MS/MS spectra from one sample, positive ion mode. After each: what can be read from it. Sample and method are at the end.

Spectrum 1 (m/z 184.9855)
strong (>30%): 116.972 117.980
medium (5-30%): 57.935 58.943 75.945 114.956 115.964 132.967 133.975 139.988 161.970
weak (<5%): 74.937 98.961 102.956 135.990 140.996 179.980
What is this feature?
Reads as inorganic or metal-containing ion. Elutes at 394 s.

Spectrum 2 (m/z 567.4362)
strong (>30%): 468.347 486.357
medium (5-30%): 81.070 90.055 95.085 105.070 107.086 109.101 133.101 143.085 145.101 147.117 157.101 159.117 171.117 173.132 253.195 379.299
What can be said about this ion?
Ion formula probably C32H59N2O6+. Elutes at 392 s.
Peaks: 81.070 C6H9+; 90.055 C3H8NO2+; 95.085 C7H11+; 105.070 C8H9+; 107.086 C8H11+; 109.101 C8H13+; 133.101 C10H13+; 143.085 C11H11+; 145.101 C11H13+; 147.117 C11H15+; 157.101 C12H13+; 159.117 C12H15+; 171.117 C13H15+; 173.132 C13H17+; 253.195 C19H25+; 468.347 C30H46NO3+; 486.357 C30H48NO4+

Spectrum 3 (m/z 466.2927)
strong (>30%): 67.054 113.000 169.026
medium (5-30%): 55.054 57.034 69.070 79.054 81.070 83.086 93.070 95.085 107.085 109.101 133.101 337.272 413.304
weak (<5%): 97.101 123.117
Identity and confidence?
Tentatively CCCCCC=CCC=CCCCCCCCC(=O)OCC(O)COP(=O)(O)OC or a related isomer (C22H41O7P, [M+NH4]+). Likely class: Glycerophospholipids. Elutes at 392 s.
Peaks: 55.054 C4H7+; 57.034 C3H5O+; 67.054 C5H7+; 69.070 C5H9+; 79.054 C6H7+; 81.070 C6H9+; 83.086 C6H11+; 93.070 C7H9+; 95.085 C7H11+; 97.101 C7H13+; 107.085 C8H11+; 109.101 C8H13+; 113.000 CH6O4P+; 123.117 C9H15+; 133.101 C10H13+; 169.026 C4H10O5P+
Possible structures for C22H41O7P [M+NH4]+ (probability): CCCCCC=CCC=CCCCCCCCC(=O)OCC(O)COP(=O)(O)OC (0.59); not listed (0.41)

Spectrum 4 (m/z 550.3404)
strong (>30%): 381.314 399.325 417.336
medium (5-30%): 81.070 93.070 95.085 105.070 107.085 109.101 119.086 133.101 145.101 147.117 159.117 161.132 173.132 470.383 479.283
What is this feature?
Composition C27H52NO8S+; not identified further. Likely class: Steroids and steroid derivatives. Elutes at 386 s.
Peaks: 81.070 C6H9+; 93.070 C7H9+; 95.085 C7H11+; 105.070 C8H9+; 107.085 C8H11+; 109.101 C8H13+; 119.086 C9H11+; 133.101 C10H13+; 145.101 C11H13+; 147.117 C11H15+; 159.117 C12H15+; 161.132 C12H17+; 173.132 C13H17+; 470.383 C27H52NO5+; 479.283 C27H43O5S+

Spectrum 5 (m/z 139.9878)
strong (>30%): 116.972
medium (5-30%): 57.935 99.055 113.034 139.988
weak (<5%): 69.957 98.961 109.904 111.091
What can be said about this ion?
Reads as inorganic or metal-containing ion. This scan alone may not settle the call. Elutes at 394 s.

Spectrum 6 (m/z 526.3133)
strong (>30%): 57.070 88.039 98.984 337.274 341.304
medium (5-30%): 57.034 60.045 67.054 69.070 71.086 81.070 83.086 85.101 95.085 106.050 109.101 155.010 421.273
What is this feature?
Tentatively the lipid LPS 18:0 (C24H48NO9P, [M+H]+). Elutes at 385 s.
Peaks: 57.034 C3H5O+; 57.070 C4H9+; 60.045 C2H6NO+; 67.054 C5H7+; 69.070 C5H9+; 71.086 C5H11+; 81.070 C6H9+; 83.086 C6H11+; 85.101 C6H13+; 88.039 C3H6NO2+; 95.085 C7H11+; 98.984 H4O4P+; 106.050 C3H8NO3+; 109.101 C8H13+; 155.010 C3H8O5P+; 337.274 C21H37O3+; 341.304 C21H41O3+; 421.273 C21H42O6P+

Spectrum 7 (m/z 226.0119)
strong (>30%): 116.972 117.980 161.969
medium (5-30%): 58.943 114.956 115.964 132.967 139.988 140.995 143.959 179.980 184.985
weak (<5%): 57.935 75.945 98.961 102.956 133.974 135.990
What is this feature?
Reads as inorganic or metal-containing ion. Elutes at 395 s.

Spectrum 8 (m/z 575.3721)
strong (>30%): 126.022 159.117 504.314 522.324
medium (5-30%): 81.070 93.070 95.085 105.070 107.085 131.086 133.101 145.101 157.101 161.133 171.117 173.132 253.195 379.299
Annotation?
Tentatively CC(CCCC(C)C1CCC2C3C(O)CC4CC(O)CCC4(C)C3CC(O)C12C)C(=O)NCCS(=O)(=O)O or a related isomer (C29H51NO7S, [M+NH4]+). Likely class: Steroids and steroid derivatives. Elutes at 383 s.
Peaks: 81.070 C6H9+; 93.070 C7H9+; 95.085 C7H11+; 105.070 C8H9+; 107.085 C8H11+; 126.022 C2H8NO3S+; 131.086 C10H11+; 133.101 C10H13+; 145.101 C11H13+; 157.101 C12H13+; 159.117 C12H15+; 161.133 C12H17+; 171.117 C13H15+; 173.132 C13H17+; 253.195 C19H25+; 504.314 C29H46NO4S+; 522.324 C29H48NO5S+
Possible structures for C29H51NO7S [M+NH4]+ (probability): CC(CCCC(C)C1CCC2C3C(O)CC4CC(O)CCC4(C)C3CC(O)C12C)C(=O)NCCS(=O)(=O)O (0.27); CC(CCCC(C)C1CCC2C3C(O)CC4CC(O)CC(O)C4(C)C3CCC12C)C(=O)NCCS(=O)(=O)O (0.03); not listed (0.70)

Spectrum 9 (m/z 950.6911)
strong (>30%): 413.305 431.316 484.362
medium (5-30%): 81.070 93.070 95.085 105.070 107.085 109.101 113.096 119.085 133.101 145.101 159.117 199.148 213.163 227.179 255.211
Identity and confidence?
[2M+NH4]+ of C27H46O6; probably CC(CCCC(CO)C(=O)O)C1CCC2C3C(O)CC4CC(O)CCC4(C)C3CC(O)C12C or a near isomer. Likely class: Steroids and steroid derivatives. This ion alone may not settle the call. Elutes at 383 s.
Peaks: 81.070 C6H9+; 93.070 C7H9+; 95.085 C7H11+; 105.070 C8H9+; 107.085 C8H11+; 109.101 C8H13+; 113.096 C7H13O+; 119.085 C9H11+; 133.101 C10H13+; 145.101 C11H13+; 159.117 C12H15+; 199.148 C15H19+; 213.163 C16H21+; 227.179 C17H23+; 255.211 C19H27+; 413.305 C27H41O3+; 431.316 C27H43O4+; 484.362 C27H50NO6+

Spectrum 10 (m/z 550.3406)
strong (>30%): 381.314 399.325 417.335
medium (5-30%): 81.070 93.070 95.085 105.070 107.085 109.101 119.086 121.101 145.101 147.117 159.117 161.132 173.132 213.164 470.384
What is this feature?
Composition C27H52NO8S+; not identified further. Elutes at 395 s.
Peaks: 81.070 C6H9+; 93.070 C7H9+; 95.085 C7H11+; 105.070 C8H9+; 107.085 C8H11+; 109.101 C8H13+; 119.086 C9H11+; 121.101 C9H13+; 145.101 C11H13+; 147.117 C11H15+; 159.117 C12H15+; 161.132 C12H17+; 173.132 C13H17+; 213.164 C16H21+; 470.384 C27H52NO5+

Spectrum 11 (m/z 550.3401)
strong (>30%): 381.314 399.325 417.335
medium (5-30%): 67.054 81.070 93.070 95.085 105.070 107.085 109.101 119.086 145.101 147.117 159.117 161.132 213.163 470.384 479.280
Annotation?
Composition C27H52NO8S+; not identified further. Likely class: Steroids and steroid derivatives. Elutes at 389 s.
Peaks: 67.054 C5H7+; 81.070 C6H9+; 93.070 C7H9+; 95.085 C7H11+; 105.070 C8H9+; 107.085 C8H11+; 109.101 C8H13+; 119.086 C9H11+; 145.101 C11H13+; 147.117 C11H15+; 159.117 C12H15+; 161.132 C12H17+; 213.163 C16H21+; 470.384 C27H52NO5+; 479.280 C27H43O5S+

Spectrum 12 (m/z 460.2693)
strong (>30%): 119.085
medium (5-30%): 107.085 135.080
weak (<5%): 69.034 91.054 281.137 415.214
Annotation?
Ion formula probably C26H38NO6+. This scan alone may not settle the call. Elutes at 396 s.
Peaks: 69.034 C4H5O+; 91.054 C7H7+; 107.085 C8H11+; 119.085 C9H11+; 135.080 C9H11O+

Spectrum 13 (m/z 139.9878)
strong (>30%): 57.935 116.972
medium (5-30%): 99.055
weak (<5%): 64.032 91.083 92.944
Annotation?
Reads as inorganic or metal-containing ion. This scan alone may not settle the call. Elutes at 390 s.

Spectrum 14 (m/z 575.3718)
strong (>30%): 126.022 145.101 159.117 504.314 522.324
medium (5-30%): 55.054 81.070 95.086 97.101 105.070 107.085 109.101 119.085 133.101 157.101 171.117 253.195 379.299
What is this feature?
Tentatively CC(CCCC(C)C1CCC2C3C(O)CC4CC(O)CCC4(C)C3CC(O)C12C)C(=O)NCCS(=O)(=O)O or a related isomer (C29H51NO7S, [M+NH4]+). Likely class: Steroids and steroid derivatives. Elutes at 390 s.
Peaks: 55.054 C4H7+; 81.070 C6H9+; 95.086 C7H11+; 97.101 C7H13+; 105.070 C8H9+; 107.085 C8H11+; 109.101 C8H13+; 119.085 C9H11+; 126.022 C2H8NO3S+; 133.101 C10H13+; 145.101 C11H13+; 157.101 C12H13+; 159.117 C12H15+; 171.117 C13H15+; 253.195 C19H25+; 504.314 C29H46NO4S+; 522.324 C29H48NO5S+
Possible structures for C29H51NO7S [M+NH4]+ (probability): CC(CCCC(C)C1CCC2C3C(O)CC4CC(O)CCC4(C)C3CC(O)C12C)C(=O)NCCS(=O)(=O)O (0.27); CC(CCCC(C)C1CCC2C3C(O)CC4CC(O)CC(O)C4(C)C3CCC12C)C(=O)NCCS(=O)(=O)O (0.03); not listed (0.70)

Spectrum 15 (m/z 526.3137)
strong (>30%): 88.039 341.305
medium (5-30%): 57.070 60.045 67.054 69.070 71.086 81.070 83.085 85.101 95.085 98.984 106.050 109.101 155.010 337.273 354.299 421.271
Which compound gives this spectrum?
Tentatively the lipid LPS 18:0 (C24H48NO9P, [M+H]+). Elutes at 394 s.
Peaks: 57.070 C4H9+; 60.045 C2H6NO+; 67.054 C5H7+; 69.070 C5H9+; 71.086 C5H11+; 81.070 C6H9+; 83.085 C6H11+; 85.101 C6H13+; 88.039 C3H6NO2+; 95.085 C7H11+; 98.984 H4O4P+; 106.050 C3H8NO3+; 109.101 C8H13+; 155.010 C3H8O5P+; 337.273 C21H37O3+; 341.305 C21H41O3+; 354.299 C21H40NO3+; 421.271 C21H42O6P+

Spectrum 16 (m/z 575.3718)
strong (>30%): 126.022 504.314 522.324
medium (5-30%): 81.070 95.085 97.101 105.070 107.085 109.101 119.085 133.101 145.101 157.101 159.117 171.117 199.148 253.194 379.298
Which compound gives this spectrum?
Tentatively CC(CCCC(C)C1CCC2C3C(O)CC4CC(O)CCC4(C)C3CC(O)C12C)C(=O)NCCS(=O)(=O)O or a related isomer (C29H51NO7S, [M+NH4]+). Likely class: Steroids and steroid derivatives. Elutes at 387 s.
Peaks: 81.070 C6H9+; 95.085 C7H11+; 97.101 C7H13+; 105.070 C8H9+; 107.085 C8H11+; 109.101 C8H13+; 119.085 C9H11+; 126.022 C2H8NO3S+; 133.101 C10H13+; 145.101 C11H13+; 157.101 C12H13+; 159.117 C12H15+; 171.117 C13H15+; 199.148 C15H19+; 253.194 C19H25+; 504.314 C29H46NO4S+; 522.324 C29H48NO5S+
Possible structures for C29H51NO7S [M+NH4]+ (probability): CC(CCCC(C)C1CCC2C3C(O)CC4CC(O)CCC4(C)C3CC(O)C12C)C(=O)NCCS(=O)(=O)O (0.27); CC(CCCC(C)C1CCC2C3C(O)CC4CC(O)CC(O)C4(C)C3CCC12C)C(=O)NCCS(=O)(=O)O (0.03); not listed (0.70)

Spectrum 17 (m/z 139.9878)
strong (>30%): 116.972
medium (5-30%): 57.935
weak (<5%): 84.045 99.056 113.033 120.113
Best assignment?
Reads as inorganic or metal-containing ion. This scan alone may not settle the call. Elutes at 386 s.

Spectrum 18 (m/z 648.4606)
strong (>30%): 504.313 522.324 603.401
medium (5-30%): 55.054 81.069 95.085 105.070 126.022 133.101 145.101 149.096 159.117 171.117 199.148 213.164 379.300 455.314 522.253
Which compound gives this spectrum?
By mass alone: 171.117 C13H15+, 159.117 C12H15+, 149.096 C10H13O+, 145.101 C11H13+, 133.101 C10H13+, 105.070 C8H9+, 95.085 C7H11+, 81.069 C6H9+, 55.054 C4H7+. Elutes at 395 s.

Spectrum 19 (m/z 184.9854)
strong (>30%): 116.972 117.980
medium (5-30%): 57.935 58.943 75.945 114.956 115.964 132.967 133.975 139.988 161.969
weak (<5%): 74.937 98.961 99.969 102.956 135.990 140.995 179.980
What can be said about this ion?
Reads as inorganic or metal-containing ion. Elutes at 391 s.

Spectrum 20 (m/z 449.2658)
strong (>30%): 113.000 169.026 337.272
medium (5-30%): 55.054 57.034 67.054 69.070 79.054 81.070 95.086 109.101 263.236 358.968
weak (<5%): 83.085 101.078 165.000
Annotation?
Tentatively CCCCCC=CCC=CCCCCCCCC(=O)OCC(O)COP(=O)(O)OC or a related isomer (C22H41O7P, [M+H]+). Likely class: Glycerophospholipids. Elutes at 395 s.
Peaks: 55.054 C4H7+; 57.034 C3H5O+; 67.054 C5H7+; 69.070 C5H9+; 79.054 C6H7+; 81.070 C6H9+; 83.085 C6H11+; 95.086 C7H11+; 109.101 C8H13+; 113.000 CH6O4P+; 169.026 C4H10O5P+; 263.236 C18H31O+
Possible structures for C22H41O7P [M+H]+ (probability): CCCCCC=CCC=CCCCCCCCC(=O)OCC(O)COP(=O)(O)OC (0.54); CCCCCC=CCC=CCCCCCCCC(=O)OC(CO)COP(=O)(O)OC (in silico) (0.04); not listed (0.42)

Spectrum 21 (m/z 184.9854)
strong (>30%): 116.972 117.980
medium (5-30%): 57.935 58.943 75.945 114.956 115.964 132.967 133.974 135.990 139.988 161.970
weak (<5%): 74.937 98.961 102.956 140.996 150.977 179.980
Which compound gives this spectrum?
Reads as inorganic or metal-containing ion. Elutes at 387 s.

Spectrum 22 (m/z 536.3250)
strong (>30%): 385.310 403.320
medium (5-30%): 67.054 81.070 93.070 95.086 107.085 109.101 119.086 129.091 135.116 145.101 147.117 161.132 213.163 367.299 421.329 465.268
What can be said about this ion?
Likely formula C26H46O8S ([M+NH4]+, ion C26H50NO8S+). Likely class: Steroids and steroid derivatives. Elutes at 384 s.
Peaks: 67.054 C5H7+; 81.070 C6H9+; 93.070 C7H9+; 95.086 C7H11+; 107.085 C8H11+; 109.101 C8H13+; 119.086 C9H11+; 129.091 C7H13O2+; 135.116 C10H15+; 145.101 C11H13+; 147.117 C11H15+; 161.132 C12H17+; 213.163 C16H21+; 465.268 C26H41O5S+
Possible structures for C26H46O8S [M+NH4]+ (probability): CC(CCC(CCO)OS(=O)(=O)O)C1CCC2C3C(O)CC4CC(O)CCC4(C)C3CC(O)C12C (0.18); CC(CCC(O)CCOS(=O)(=O)O)C1CCC2C3C(O)CC4CC(O)CCC4(C)C3CC(O)C12C (in silico) (0.07); not listed (0.75)

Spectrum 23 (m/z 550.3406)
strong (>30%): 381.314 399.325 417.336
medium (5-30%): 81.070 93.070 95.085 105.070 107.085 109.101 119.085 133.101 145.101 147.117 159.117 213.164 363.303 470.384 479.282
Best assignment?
Composition C27H52NO8S+; not identified further. Elutes at 392 s.
Peaks: 81.070 C6H9+; 93.070 C7H9+; 95.085 C7H11+; 105.070 C8H9+; 107.085 C8H11+; 109.101 C8H13+; 119.085 C9H11+; 133.101 C10H13+; 145.101 C11H13+; 147.117 C11H15+; 159.117 C12H15+; 213.164 C16H21+; 470.384 C27H52NO5+; 479.282 C27H43O5S+

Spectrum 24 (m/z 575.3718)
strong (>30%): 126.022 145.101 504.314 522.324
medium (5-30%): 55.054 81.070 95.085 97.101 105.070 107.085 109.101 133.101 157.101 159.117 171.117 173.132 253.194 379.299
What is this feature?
Tentatively CC(CCCC(C)C1CCC2C3C(O)CC4CC(O)CCC4(C)C3CC(O)C12C)C(=O)NCCS(=O)(=O)O or a related isomer (C29H51NO7S, [M+NH4]+). Likely class: Steroids and steroid derivatives. Elutes at 393 s.
Peaks: 55.054 C4H7+; 81.070 C6H9+; 95.085 C7H11+; 97.101 C7H13+; 105.070 C8H9+; 107.085 C8H11+; 109.101 C8H13+; 126.022 C2H8NO3S+; 133.101 C10H13+; 145.101 C11H13+; 157.101 C12H13+; 159.117 C12H15+; 171.117 C13H15+; 173.132 C13H17+; 253.194 C19H25+; 504.314 C29H46NO4S+; 522.324 C29H48NO5S+
Possible structures for C29H51NO7S [M+NH4]+ (probability): CC(CCCC(C)C1CCC2C3C(O)CC4CC(O)CCC4(C)C3CC(O)C12C)C(=O)NCCS(=O)(=O)O (0.27); CC(CCCC(C)C1CCC2C3C(O)CC4CC(O)CC(O)C4(C)C3CCC12C)C(=O)NCCS(=O)(=O)O (0.03); not listed (0.70)

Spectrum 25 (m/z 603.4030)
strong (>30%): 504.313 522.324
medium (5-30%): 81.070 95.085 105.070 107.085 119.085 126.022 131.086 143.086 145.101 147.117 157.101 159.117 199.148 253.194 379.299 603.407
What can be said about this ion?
Ion formula probably C31H59N2O7S+. Elutes at 393 s.
Peaks: 81.070 C6H9+; 95.085 C7H11+; 105.070 C8H9+; 107.085 C8H11+; 119.085 C9H11+; 126.022 C2H8NO3S+; 131.086 C10H11+; 143.086 C11H11+; 145.101 C11H13+; 147.117 C11H15+; 157.101 C12H13+; 159.117 C12H15+; 199.148 C15H19+; 253.194 C19H25+; 379.299 C19H43N2O3S+; 504.313 C29H46NO4S+; 522.324 C29H48NO5S+; 603.407 C31H59N2O7S+ (precursor)

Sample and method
Organism or sample type: Mus musculus
Mass spectrometer: Q Exactive
Study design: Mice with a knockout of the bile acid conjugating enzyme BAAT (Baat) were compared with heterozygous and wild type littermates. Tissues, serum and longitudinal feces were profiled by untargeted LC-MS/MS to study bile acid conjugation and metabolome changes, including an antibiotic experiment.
Material: gallbladder
Extract: 70% methanol
Genotype: Baat knockout
Project: BAAT knockout mouse metabolome
Accession: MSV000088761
